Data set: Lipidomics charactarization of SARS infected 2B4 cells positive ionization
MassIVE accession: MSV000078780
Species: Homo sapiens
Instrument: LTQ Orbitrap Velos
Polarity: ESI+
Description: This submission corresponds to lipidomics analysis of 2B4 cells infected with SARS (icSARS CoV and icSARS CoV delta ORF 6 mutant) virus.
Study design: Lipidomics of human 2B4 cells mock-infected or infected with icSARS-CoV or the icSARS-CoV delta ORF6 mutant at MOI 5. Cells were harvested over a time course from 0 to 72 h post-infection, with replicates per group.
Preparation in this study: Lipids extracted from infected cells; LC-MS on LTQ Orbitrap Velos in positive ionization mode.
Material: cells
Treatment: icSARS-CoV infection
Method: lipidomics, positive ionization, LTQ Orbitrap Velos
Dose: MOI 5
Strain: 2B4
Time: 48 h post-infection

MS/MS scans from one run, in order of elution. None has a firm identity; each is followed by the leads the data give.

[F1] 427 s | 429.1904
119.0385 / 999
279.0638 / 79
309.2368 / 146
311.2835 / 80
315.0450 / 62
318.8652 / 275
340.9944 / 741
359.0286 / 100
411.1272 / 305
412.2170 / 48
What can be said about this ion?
Reads as metal adduct ion. This scan alone may not settle the call.

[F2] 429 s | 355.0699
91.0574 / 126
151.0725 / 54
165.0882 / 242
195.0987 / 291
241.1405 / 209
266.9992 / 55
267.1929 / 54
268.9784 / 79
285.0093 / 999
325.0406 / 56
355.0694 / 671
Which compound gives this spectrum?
Reads as siloxane background ion.

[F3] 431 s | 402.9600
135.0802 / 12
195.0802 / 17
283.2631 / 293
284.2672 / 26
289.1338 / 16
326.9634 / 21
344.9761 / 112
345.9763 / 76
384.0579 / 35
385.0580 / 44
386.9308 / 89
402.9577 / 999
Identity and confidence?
Reads as inorganic or metal-containing ion. This scan alone may not settle the call.

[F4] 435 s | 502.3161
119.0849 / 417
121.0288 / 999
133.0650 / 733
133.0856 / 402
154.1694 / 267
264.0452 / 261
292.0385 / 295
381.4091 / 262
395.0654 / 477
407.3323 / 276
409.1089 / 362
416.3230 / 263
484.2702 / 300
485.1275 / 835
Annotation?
Best ion formula, uncertain: C29H44NO6+. This scan alone may not settle the call.

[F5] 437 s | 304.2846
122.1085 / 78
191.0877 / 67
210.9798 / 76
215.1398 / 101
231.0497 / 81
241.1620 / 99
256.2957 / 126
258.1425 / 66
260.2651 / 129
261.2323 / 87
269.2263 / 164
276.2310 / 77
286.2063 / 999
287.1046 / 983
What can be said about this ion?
Composition C17H38NO3+; not identified further. This scan alone may not settle the call. Much of the strong signal is not assigned to this ion.

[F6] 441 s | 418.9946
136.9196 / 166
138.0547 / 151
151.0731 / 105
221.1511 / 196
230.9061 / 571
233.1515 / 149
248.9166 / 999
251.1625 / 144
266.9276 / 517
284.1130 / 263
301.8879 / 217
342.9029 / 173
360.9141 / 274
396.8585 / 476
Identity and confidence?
Reads as inorganic or metal-containing ion.

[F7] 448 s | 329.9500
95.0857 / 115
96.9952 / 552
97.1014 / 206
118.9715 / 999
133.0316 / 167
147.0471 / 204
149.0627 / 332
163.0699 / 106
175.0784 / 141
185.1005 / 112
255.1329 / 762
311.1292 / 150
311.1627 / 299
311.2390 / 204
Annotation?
Fragments with one fitting formula: 97.1014 C7H13+, 95.0857 C7H11+.

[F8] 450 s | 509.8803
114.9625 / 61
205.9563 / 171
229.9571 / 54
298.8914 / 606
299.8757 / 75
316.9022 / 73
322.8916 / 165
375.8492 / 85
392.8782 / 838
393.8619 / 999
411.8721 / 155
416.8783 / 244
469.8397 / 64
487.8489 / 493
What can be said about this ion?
Reads as inorganic or metal-containing ion.

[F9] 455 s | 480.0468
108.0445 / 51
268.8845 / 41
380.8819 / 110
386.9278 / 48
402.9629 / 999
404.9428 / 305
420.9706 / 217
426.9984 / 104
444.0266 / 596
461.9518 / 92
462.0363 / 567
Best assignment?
Reads as inorganic or metal-containing ion.

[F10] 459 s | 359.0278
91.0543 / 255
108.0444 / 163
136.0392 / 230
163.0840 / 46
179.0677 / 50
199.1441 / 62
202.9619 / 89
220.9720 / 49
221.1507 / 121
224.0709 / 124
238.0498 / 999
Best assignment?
Fragments with one fitting formula: 108.0444 C6H6NO+, 91.0543 C7H7+. Candidate ion formulas, none certain: C14H16ClN2O3S2+ 0.18.

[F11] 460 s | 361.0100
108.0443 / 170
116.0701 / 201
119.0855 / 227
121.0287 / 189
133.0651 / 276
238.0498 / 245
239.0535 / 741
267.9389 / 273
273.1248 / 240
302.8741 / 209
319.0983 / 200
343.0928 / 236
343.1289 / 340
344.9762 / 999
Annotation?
Fragments with one fitting formula: 119.0855 C9H11+, 116.0701 C5H10NO2+.

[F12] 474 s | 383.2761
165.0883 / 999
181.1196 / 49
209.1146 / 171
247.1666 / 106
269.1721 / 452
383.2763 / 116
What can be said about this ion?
Candidate ion formulas, none certain: C20H40NaO5+ 0.09.

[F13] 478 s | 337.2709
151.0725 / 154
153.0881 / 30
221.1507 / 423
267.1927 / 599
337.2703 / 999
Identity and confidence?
Candidate ion formulas, none certain: C19H38NaO3+ 0.13.

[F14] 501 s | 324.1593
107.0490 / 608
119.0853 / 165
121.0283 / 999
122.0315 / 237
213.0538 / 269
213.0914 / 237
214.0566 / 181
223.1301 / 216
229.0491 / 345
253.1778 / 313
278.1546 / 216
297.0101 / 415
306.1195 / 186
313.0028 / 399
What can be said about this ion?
Best ion formula, uncertain: C20H22NO3+. This scan alone may not settle the call.

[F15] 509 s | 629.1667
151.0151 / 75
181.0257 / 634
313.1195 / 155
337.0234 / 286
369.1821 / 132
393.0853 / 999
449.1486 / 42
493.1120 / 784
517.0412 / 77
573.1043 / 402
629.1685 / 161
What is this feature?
Neutral losses: C4H8 to 573.1043. Candidate ion formulas, none certain: C20H38O20P+ 0.67; C25H34NaO17+ 0.24. If right, neutral C20H37O20P, [M+H]+. Assuming C20H38O20P+: assigned ions: 573.1043 C16H30O20P+, 517.0412 C12H22O20P+, 493.1120 C19H26O13P+, 449.1486 C15H29O15+, 393.0853 C11H21O15+, 337.0234 C7H13O15+, 313.1195 C15H22O5P+, 181.0257 C5H10O5P+, 151.0151 C4H8O4P+.

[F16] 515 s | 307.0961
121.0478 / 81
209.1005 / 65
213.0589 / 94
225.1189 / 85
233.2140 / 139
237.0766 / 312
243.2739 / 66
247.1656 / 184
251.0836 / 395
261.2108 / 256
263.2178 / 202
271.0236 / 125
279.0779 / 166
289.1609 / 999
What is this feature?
Composition C19H15O4+; not identified further. This scan alone may not settle the call. Much of the strong signal is not assigned to this ion.

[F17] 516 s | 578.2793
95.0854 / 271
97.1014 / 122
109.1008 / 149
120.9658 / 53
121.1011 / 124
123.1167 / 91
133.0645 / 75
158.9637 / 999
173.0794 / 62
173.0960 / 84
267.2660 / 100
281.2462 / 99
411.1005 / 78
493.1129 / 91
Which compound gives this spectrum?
Fragments with one fitting formula: 123.1167 C9H15+, 121.1011 C9H13+, 109.1008 C8H13+, 97.1014 C7H13+, 95.0854 C7H11+.

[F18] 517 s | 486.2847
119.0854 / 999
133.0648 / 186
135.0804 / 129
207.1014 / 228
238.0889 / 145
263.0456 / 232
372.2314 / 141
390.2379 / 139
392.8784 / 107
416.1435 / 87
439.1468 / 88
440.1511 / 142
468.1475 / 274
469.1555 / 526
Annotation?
Fragments with one fitting formula: 135.0804 C9H11O+, 119.0854 C9H11+.

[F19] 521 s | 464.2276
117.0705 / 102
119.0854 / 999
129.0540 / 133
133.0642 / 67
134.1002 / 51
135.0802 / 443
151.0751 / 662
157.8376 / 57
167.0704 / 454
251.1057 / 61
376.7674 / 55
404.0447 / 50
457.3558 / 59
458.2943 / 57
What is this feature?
Best ion formula, uncertain: C24H34NO8+.
Peak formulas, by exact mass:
117.0705 C9H9+
119.0854 C9H11+
129.0540 C6H9O3+
133.0642 C9H9O+
135.0802 C9H11O+
151.0751 C9H11O2+
167.0704 C9H11O3+
251.1057 C17H15O2+

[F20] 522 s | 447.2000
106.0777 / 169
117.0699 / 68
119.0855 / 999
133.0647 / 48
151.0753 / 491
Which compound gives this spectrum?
Likely formula C24H30O8 ([M+H]+, ion C24H31O8+).
Candidates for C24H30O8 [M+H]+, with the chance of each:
COc1ccc(C2OC3COC(c4ccc(C)c(C)c4)OC3C(C(O)CO)O2)cc1OC 12%
COc1ccc(C2OCC3OC(c4ccc(C)c(C)c4)OC(C(O)CO)C3O2)cc1OC 9%
none of these 79%
Peak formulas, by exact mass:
106.0777 C8H10+•
117.0699 C9H9+
119.0855 C9H11+
133.0647 C9H9O+
151.0753 C9H11O2+

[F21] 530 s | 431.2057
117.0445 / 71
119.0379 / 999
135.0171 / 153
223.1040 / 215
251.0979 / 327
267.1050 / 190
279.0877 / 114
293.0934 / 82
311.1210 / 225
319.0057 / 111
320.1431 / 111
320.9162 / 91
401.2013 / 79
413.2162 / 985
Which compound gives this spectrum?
Composition C24H31O7+; not identified further. This scan alone may not settle the call. Much of the strong signal is not assigned to this ion.

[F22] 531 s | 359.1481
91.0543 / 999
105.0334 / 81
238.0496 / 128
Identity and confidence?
Likely formula C20H22O6 ([M+H]+, ion C20H23O6+).
Peak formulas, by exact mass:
91.0543 C7H7+
105.0334 C7H5O+

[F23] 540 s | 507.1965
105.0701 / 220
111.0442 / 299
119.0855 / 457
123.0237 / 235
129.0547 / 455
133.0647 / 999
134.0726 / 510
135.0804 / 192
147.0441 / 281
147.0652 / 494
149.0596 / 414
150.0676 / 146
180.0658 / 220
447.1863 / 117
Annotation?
Fragments with one fitting formula: 135.0804 C9H11O+, 129.0547 C6H9O3+, 119.0855 C9H11+, 111.0442 C6H7O2+, 105.0701 C8H9+. Candidate ion formulas, none certain: C24H31N2O10+ 0.25.

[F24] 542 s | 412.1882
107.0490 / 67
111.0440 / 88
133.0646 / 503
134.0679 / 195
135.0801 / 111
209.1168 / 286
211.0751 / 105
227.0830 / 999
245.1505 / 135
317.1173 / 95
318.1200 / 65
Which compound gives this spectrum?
Likely CC(C)(c1ccc(OCC(O)CO)cc1)c1ccc(OCC(O)CCl)cc1 (C21H27ClO5, [M+NH4]+).
Candidates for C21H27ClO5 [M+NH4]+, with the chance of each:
CC(C)(c1ccc(OCC(O)CO)cc1)c1ccc(OCC(O)CCl)cc1 84%
none of these 16%
Peak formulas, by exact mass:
107.0490 C7H7O+
111.0440 C6H7O2+
133.0646 C9H9O+
135.0801 C9H11O+
209.1168 C12H17O3+
211.0751 C14H11O2+
227.0830 C12H16ClO2+

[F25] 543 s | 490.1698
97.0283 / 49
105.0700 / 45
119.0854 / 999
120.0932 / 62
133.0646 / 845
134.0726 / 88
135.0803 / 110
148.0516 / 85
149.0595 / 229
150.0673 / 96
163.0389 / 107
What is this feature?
Candidate ion formulas, none certain: C24H28NO10+ 0.89. Assuming C24H28NO10+: main product ions: 163.0389 C9H7O3+, 149.0595 C9H9O2+, 135.0803 C9H11O+, 133.0646 C9H9O+, 119.0854 C9H11+, 105.0700 C8H9+, 97.0283 C5H5O2+.

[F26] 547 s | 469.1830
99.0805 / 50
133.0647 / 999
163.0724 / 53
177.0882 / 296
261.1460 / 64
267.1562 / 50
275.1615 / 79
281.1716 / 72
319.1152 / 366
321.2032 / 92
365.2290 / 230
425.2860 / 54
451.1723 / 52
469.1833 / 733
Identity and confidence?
Best ion formula, uncertain: C24H30NaO8+. This scan alone may not settle the call.
Peak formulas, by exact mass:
99.0805 C6H11O+
133.0647 C9H9O+
163.0724 C8H12NaO2+
177.0882 C9H14NaO2+
261.1460 C14H22NaO3+
267.1562 C13H24NaO4+
275.1615 C15H24NaO3+
319.1152 C15H20NaO6+
451.1723 C24H28NaO7+ (H2O lost)
469.1833 C24H30NaO8+ (precursor)

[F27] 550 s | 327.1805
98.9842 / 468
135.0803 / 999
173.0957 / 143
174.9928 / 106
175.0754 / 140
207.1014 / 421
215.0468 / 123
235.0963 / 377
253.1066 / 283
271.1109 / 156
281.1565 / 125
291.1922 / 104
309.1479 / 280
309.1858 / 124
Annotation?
Best ion formula, uncertain: C17H27O6+. This scan alone may not settle the call.
Peak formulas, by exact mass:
135.0803 C9H11O+
173.0957 C12H13O+
175.0754 C11H11O2+
207.1014 C12H15O3+
253.1066 C13H17O5+ (C4H10O lost)

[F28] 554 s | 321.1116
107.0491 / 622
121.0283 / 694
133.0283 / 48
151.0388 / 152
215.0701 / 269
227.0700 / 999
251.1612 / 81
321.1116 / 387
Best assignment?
Likely formula C20H16O4 ([M+H]+, ion C20H17O4+).
Peak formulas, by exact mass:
107.0491 C7H7O+
121.0283 C7H5O2+
133.0283 C8H5O2+
151.0388 C8H7O3+
215.0701 C13H11O3+
227.0700 C14H11O3+ (C6H6O lost)
321.1116 C20H17O4+ (precursor)

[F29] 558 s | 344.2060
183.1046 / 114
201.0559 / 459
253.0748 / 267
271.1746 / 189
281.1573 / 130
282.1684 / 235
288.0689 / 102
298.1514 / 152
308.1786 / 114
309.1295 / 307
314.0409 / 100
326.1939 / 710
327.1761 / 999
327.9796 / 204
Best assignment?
Best ion formula, uncertain: C17H30NO6+. This scan alone may not settle the call.
